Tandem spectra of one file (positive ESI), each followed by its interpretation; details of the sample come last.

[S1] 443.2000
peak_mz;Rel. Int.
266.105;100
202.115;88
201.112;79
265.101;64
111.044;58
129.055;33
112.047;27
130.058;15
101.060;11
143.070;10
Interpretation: Fragments with one fitting formula: 143.070 C7H11O3+, 129.055 C6H9O3+, 111.044 C6H7O2+, 101.060 C5H9O2+. tR 10.0 min.

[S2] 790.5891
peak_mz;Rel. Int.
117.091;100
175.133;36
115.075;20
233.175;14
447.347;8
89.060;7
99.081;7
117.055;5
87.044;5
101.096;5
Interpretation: Likely CC(O)COC(C)COC(C)COC(C)COC(C)COC(C)COC(C)COC(C)COC(C)COC(C)COC(C)COC(C)COC(C)CO (C39H80O14, [M+NH4]+). Class: Organooxygen compounds. tR 10.1 min.
Annotated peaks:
  m/z 87.044 C4H7O2+
  m/z 89.060 C4H9O2+
  m/z 99.081 C6H11O+
  m/z 101.096 C6H13O+
  m/z 115.075 C6H11O2+
  m/z 117.055 C5H9O3+
  m/z 117.091 C6H13O2+
  m/z 175.133 C9H19O3+
  m/z 233.175 C12H25O4+
Candidates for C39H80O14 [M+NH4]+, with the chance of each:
  CC(O)COC(C)COC(C)COC(C)COC(C)COC(C)COC(C)COC(C)COC(C)COC(C)COC(C)COC(C)COC(C)CO 76%
  not listed 24%

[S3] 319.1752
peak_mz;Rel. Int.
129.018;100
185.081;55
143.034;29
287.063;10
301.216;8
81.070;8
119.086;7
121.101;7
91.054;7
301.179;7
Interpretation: C15H27O7+; most likely C15H26O7 as [M+H]+. No structure assigned. This scan alone may not settle the call. tR 9.8 min.
Annotated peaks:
  m/z 81.070 C6H9+
  m/z 91.054 C7H7+
  m/z 119.086 C9H11+
  m/z 121.101 C9H13+
  m/z 129.018 C5H5O4+
  m/z 143.034 C6H7O4+
  m/z 185.081 C9H13O4+

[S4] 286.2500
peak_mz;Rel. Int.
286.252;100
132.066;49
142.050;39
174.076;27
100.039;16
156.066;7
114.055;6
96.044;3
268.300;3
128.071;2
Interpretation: Fragments with one fitting formula: 114.055 C5H8NO2+, 100.039 C4H6NO2+. tR 9.7 min.

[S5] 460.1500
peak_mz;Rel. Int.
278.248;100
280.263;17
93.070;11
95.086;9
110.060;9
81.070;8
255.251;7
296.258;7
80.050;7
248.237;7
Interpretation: Fragments with one fitting formula: 110.060 C6H8NO+, 95.086 C7H11+, 93.070 C7H9+, 81.070 C6H9+, 80.050 C5H6N+. tR 9.9 min.

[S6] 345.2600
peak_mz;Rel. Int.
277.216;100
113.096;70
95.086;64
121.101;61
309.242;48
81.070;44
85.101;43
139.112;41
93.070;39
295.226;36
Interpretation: Fragments with one fitting formula: 139.112 C9H15O+, 121.101 C9H13+, 113.096 C7H13O+, 95.086 C7H11+, 93.070 C7H9+, 85.101 C6H13+, 81.070 C6H9+. tR 10.2 min.

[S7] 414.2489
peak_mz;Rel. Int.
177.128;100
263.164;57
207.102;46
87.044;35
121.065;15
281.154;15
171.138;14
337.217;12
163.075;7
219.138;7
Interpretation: C21H36NO7+; most likely C21H32O7 as [M+NH4]+. No structure assigned. tR 9.8 min.
Annotated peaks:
  m/z 87.044 C4H7O2+
  m/z 121.065 C8H9O+
  m/z 163.075 C10H11O2+
  m/z 171.138 C10H19O2+
  m/z 177.128 C12H17O+
  m/z 207.102 C12H15O3+
  m/z 219.138 C14H19O2+
  m/z 263.164 C16H23O3+
  m/z 281.154 C19H21O2+

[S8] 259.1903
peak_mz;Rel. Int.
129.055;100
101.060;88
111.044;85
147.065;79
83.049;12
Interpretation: Likely Mono(2-ethylhexyl) adipate, CCCCC(CC)COC(=O)CCCCC(=O)O or a close isomer (C14H26O4, [M+H]+). Class: Fatty Acyls. tR 10.1 min.
Annotated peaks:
  m/z 83.049 C5H7O+
  m/z 101.060 C5H9O2+
  m/z 111.044 C6H7O2+
  m/z 129.055 C6H9O3+
  m/z 147.065 C6H11O4+
Candidates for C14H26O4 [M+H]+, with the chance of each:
  Mono(2-ethylhexyl) adipate, CCCCC(CC)COC(=O)CCCCC(=O)O 20%
  Diisobutyl adipate, CC(C)COC(=O)CCCCC(=O)OCC(C)C 4%
  not listed 76%

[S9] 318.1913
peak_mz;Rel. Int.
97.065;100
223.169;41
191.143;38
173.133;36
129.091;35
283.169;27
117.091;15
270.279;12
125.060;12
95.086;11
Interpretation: Tentative composition C15H28NO6+. tR 9.7 min.
Annotated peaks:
  m/z 95.086 C7H11+
  m/z 97.065 C6H9O+
  m/z 117.091 C6H13O2+
  m/z 125.060 C7H9O2+
  m/z 129.091 C7H13O2+
  m/z 173.133 C13H17+
  m/z 191.143 C13H19O+
  m/z 223.169 C14H23O2+

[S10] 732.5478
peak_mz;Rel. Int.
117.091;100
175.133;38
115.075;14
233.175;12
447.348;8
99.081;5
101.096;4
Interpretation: Likely PPG (12), CC(O)COC(C)COC(C)COC(C)COC(C)COC(C)COC(C)COC(C)COC(C)COC(C)COC(C)COC(C)CO (C36H74O13, [M+NH4]+). tR 9.9 min.
Annotated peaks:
  m/z 99.081 C6H11O+
  m/z 115.075 C6H11O2+
  m/z 117.091 C6H13O2+
  m/z 175.133 C9H19O3+
  m/z 233.175 C12H25O4+
Candidates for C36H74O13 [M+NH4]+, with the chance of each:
  PPG (12), CC(O)COC(C)COC(C)COC(C)COC(C)COC(C)COC(C)COC(C)COC(C)COC(C)COC(C)COC(C)CO 89%
  not listed 11%

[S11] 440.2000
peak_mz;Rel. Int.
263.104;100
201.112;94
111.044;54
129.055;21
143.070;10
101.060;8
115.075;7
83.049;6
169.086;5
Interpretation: Fragments with one fitting formula: 143.070 C7H11O3+, 129.055 C6H9O3+, 115.075 C6H11O2+, 111.044 C6H7O2+, 101.060 C5H9O2+, 83.049 C5H7O+. tR 10.0 min.

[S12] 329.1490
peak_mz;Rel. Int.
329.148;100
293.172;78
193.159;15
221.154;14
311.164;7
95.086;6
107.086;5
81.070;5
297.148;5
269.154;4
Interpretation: Precursor loses HCl to 293.172. Fragments with one fitting formula: 107.086 C8H11+, 95.086 C7H11+, 81.070 C6H9+. tR 9.8 min.

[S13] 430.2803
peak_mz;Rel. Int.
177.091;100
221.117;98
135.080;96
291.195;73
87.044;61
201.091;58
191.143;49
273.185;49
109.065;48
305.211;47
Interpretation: Fragments with one fitting formula: 135.080 C9H11O+, 109.065 C7H9O+, 87.044 C4H7O2+. Ranked ion formulas (unconfirmed): C22H40NO7+ (score 0.48, explains 85%). tR 9.8 min.

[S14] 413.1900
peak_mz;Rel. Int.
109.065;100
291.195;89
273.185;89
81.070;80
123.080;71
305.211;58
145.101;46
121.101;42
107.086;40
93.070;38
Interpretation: Fragments with one fitting formula: 145.101 C11H13+, 123.080 C8H11O+, 121.101 C9H13+, 109.065 C7H9O+, 107.086 C8H11+, 93.070 C7H9+, 81.070 C6H9+. Ranked ion formulas (unconfirmed): C23H29N2O3S+ (score 0.28, explains 96%). tR 9.9 min.

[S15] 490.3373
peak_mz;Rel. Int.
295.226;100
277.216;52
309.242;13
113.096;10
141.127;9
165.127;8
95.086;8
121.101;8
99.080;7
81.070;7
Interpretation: Ranked ion formulas (unconfirmed): C25H48NO8+ (score 0.65, explains 89%). Assuming C25H48NO8+: fragment formulas: 309.242 C19H33O3+, 295.226 C18H31O3+, 165.127 C11H17O+, 141.127 C9H17O+, 121.101 C9H13+, 113.096 C7H13O+, 99.080 C6H11O+, 95.086 C7H11+, 81.070 C6H9+. tR 10.0 min.

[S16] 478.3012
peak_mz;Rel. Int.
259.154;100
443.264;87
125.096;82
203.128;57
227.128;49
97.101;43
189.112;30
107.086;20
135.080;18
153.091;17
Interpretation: Tentative composition C23H44NO9+. tR 10.0 min.
Annotated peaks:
  m/z 97.101 C7H13+
  m/z 107.086 C8H11+
  m/z 125.096 C8H13O+
  m/z 135.080 C9H11O+
  m/z 153.091 C9H13O2+
  m/z 189.112 C9H17O4+
  m/z 203.128 C10H19O4+
  m/z 227.128 C12H19O4+
  m/z 259.154 C13H23O5+
  m/z 443.264 C23H39O8+

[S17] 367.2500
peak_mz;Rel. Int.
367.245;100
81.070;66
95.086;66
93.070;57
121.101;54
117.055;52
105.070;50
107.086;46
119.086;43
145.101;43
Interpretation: C21H35O5+; most likely C21H34O5 as [M+H]+. No structure assigned. tR 9.7 min.
Annotated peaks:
  m/z 81.070 C6H9+
  m/z 93.070 C7H9+
  m/z 95.086 C7H11+
  m/z 105.070 C8H9+
  m/z 107.086 C8H11+
  m/z 117.055 C5H9O3+
  m/z 119.086 C9H11+
  m/z 121.101 C9H13+
  m/z 145.101 C11H13+
  m/z 367.245 C21H35O5+ precursor

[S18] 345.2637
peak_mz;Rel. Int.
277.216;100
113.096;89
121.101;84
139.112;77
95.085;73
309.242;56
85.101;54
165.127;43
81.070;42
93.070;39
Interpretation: Tentatively the lipid FA 18:1;O3 methyl ester (C19H36O5, [M+H]+). tR 10.1 min.
Annotated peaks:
  m/z 81.070 C6H9+
  m/z 85.101 C6H13+
  m/z 93.070 C7H9+
  m/z 95.085 C7H11+
  m/z 113.096 C7H13O+
  m/z 121.101 C9H13+
  m/z 139.112 C9H15O+
  m/z 165.127 C11H17O+
  m/z 277.216 C18H29O2+
  m/z 309.242 C19H33O3+

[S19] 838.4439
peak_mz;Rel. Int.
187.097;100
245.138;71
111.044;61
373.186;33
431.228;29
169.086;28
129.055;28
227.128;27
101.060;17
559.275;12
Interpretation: C39H68NO18+; most likely C39H64O18 as [M+NH4]+. No structure assigned. tR 9.8 min.
Annotated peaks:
  m/z 101.060 C5H9O2+
  m/z 111.044 C6H7O2+
  m/z 129.055 C6H9O3+
  m/z 169.086 C9H13O3+
  m/z 187.097 C9H15O4+
  m/z 227.128 C12H19O4+
  m/z 245.138 C12H21O5+
  m/z 373.186 C18H29O8+
  m/z 431.228 C21H35O9+
  m/z 559.275 C27H43O12+

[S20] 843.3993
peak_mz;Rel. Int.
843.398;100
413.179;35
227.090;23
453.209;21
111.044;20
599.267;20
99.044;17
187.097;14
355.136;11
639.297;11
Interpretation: Tentative composition C39H64NaO18+. tR 9.8 min.
Annotated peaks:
  m/z 99.044 C5H7O2+
  m/z 111.044 C6H7O2+
  m/z 187.097 C9H15O4+
  m/z 227.090 C9H16NaO5+
  m/z 355.136 C15H24NaO8+
  m/z 413.179 C18H30NaO9+
  m/z 453.209 C21H34NaO9+
  m/z 599.267 C27H44NaO13+
  m/z 639.297 C30H48NaO13+
  m/z 843.398 C39H64NaO18+ precursor

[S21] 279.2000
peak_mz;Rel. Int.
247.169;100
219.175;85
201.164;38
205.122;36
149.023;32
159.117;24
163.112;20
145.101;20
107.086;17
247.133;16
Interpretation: No confident match or formula. tR 10.2 min.

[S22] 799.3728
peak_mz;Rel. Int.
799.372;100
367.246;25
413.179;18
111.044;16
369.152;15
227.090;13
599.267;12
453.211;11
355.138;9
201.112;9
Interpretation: C37H60NaO17+; most likely C37H60O17 as [M+Na]+. No structure assigned. tR 10.1 min.
Annotated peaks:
  m/z 111.044 C6H7O2+
  m/z 201.112 C10H17O4+
  m/z 227.090 C9H16NaO5+
  m/z 367.246 C19H36NaO5+
  m/z 369.152 C16H26NaO8+
  m/z 413.179 C18H30NaO9+
  m/z 599.267 C27H44NaO13+
  m/z 799.372 C37H60NaO17+ precursor

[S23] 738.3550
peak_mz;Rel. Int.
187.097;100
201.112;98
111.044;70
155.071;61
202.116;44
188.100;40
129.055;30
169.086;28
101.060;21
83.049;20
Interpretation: C33H56NO17+; most likely C33H52O17 as [M+NH4]+. No structure assigned. Class: Carboxylic acids and derivatives. This scan alone may not settle the call. tR 9.9 min.
Annotated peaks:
  m/z 83.049 C5H7O+
  m/z 101.060 C5H9O2+
  m/z 111.044 C6H7O2+
  m/z 129.055 C6H9O3+
  m/z 155.071 C8H11O3+
  m/z 169.086 C9H13O3+
  m/z 187.097 C9H15O4+
  m/z 201.112 C10H17O4+

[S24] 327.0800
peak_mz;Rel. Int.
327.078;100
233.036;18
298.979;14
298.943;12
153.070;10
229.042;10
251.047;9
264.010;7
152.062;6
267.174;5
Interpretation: No confident match or formula. tR 10.3 min.

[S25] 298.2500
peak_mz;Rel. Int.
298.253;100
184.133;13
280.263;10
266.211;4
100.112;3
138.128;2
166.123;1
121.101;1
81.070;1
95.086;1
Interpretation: Fragments with one fitting formula: 166.123 C10H16NO+, 138.128 C9H16N+, 121.101 C9H13+, 100.112 C6H14N+, 95.086 C7H11+, 81.070 C6H9+. tR 9.7 min.

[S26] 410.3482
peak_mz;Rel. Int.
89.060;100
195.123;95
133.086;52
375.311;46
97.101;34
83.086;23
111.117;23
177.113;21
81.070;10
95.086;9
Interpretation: Precursor loses H2O + NH3 to 375.311. Fragments with one fitting formula: 133.086 C6H13O3+, 111.117 C8H15+, 97.101 C7H13+, 95.086 C7H11+, 89.060 C4H9O2+, 83.086 C6H11+, 81.070 C6H9+. tR 9.8 min.

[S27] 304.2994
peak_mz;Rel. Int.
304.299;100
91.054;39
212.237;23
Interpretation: Benzododecinium, CCCCCCCCCCCC[N+](C)(C)Cc1ccccc1 or a close isomer (C21H38N, [M]+). Class: Benzene and substituted derivatives. tR 10.1 min.
Annotated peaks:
  m/z 91.054 C7H7+
  m/z 212.237 C14H30N+
  m/z 304.299 C21H38N+ precursor
Candidates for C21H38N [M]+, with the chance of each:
  Benzododecinium, CCCCCCCCCCCC[N+](C)(C)Cc1ccccc1 97%
  not listed 3%

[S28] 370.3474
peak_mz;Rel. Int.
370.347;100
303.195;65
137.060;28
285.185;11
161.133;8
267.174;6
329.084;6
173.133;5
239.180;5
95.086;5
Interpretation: Fragments with one fitting formula: 173.133 C13H17+, 161.133 C12H17+, 95.086 C7H11+. tR 10.2 min.

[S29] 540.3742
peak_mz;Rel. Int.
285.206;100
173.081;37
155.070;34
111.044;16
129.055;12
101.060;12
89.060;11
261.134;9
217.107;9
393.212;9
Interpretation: Tentative composition C26H54NO10+. tR 10.1 min.
Annotated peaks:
  m/z 89.060 C4H9O2+
  m/z 101.060 C5H9O2+
  m/z 111.044 C6H7O2+
  m/z 129.055 C6H9O3+
  m/z 155.070 C8H11O3+
  m/z 173.081 C8H13O4+
  m/z 217.107 C10H17O5+
  m/z 261.134 C12H21O6+
  m/z 285.206 C16H29O4+
Candidates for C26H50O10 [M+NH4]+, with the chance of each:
  polysorbate 20, CCCCCCCCCCCC(=O)OCCOCC(OCCO)C1OCC(OCCO)C1OCCO 30%
  bis[2-[2-(2-butoxyethoxy)ethoxy]ethyl] hexanedioate, CCCCOCCOCCOCCOC(=O)CCCCC(=O)OCCOCCOCCOCCCC 19%
  CCCCCCCCOCCOCCOCCOCCOCCOCCOC(=O)CCCCC(=O)O 5%
  bis(4,5,10-trihydroxydecyl) hexanedioate, O=C(CCCCC(=O)OCCCC(O)C(O)CCCCCO)OCCCC(O)C(O)CCCCCO 3%
  not listed 43%

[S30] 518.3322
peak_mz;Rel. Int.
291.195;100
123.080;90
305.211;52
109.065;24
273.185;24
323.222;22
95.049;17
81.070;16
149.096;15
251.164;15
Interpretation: C26H48NO9+; most likely C26H44O9 as [M+NH4]+. No structure assigned. tR 9.9 min.
Annotated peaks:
  m/z 81.070 C6H9+
  m/z 95.049 C6H7O+
  m/z 109.065 C7H9O+
  m/z 123.080 C8H11O+
  m/z 149.096 C10H13O+
  m/z 251.164 C15H23O3+
  m/z 273.185 C18H25O2+
  m/z 323.222 C19H31O4+

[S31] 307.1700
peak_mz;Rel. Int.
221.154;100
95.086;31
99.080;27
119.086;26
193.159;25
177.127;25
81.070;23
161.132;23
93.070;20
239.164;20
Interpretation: Fragments with one fitting formula: 161.132 C12H17+, 119.086 C9H11+, 99.080 C6H11O+, 95.086 C7H11+, 93.070 C7H9+, 81.070 C6H9+. Ranked ion formulas (unconfirmed): C21H23O2+ (score 0.45, explains 91%). tR 9.9 min.

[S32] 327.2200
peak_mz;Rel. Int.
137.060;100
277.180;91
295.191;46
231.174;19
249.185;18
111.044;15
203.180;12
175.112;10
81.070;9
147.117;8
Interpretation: Fragments with one fitting formula: 147.117 C11H15+, 111.044 C6H7O2+, 81.070 C6H9+. tR 10.0 min.

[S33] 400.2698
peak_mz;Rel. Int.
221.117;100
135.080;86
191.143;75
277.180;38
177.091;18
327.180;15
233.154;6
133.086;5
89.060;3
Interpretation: C21H38NO6+; most likely C21H34O6 as [M+NH4]+. No structure assigned. tR 9.8 min.
Annotated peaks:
  m/z 135.080 C9H11O+
  m/z 177.091 C11H13O2+
  m/z 191.143 C13H19O+
  m/z 327.180 C17H27O6+
Candidates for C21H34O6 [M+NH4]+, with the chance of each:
  Cc1c(CCC(=O)OCCOCCOCCO)cc(C(C)(C)C)c(O)c1C (in silico) 10%
  not listed 90%

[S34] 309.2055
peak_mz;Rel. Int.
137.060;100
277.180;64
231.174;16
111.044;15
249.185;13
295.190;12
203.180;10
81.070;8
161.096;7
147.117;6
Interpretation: C18H29O4+; most likely C18H28O4 as [M+H]+. No structure assigned. tR 10.0 min.
Annotated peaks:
  m/z 81.070 C6H9+
  m/z 111.044 C6H7O2+
  m/z 137.060 C8H9O2+
  m/z 147.117 C11H15+
  m/z 161.096 C11H13O+
  m/z 203.180 C15H23+
  m/z 231.174 C16H23O+
  m/z 249.185 C16H25O2+
  m/z 277.180 C17H25O3+
  m/z 295.190 C17H27O4+

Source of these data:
Source given for the study: environmental samples
MS platform: Q Exactive
Study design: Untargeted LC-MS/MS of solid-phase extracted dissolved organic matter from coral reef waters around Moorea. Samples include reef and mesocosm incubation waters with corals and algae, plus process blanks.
Extract: solid-phase extraction (PPL)
Material: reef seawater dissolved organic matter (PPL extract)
Setting: coral reef, Moorea
Study: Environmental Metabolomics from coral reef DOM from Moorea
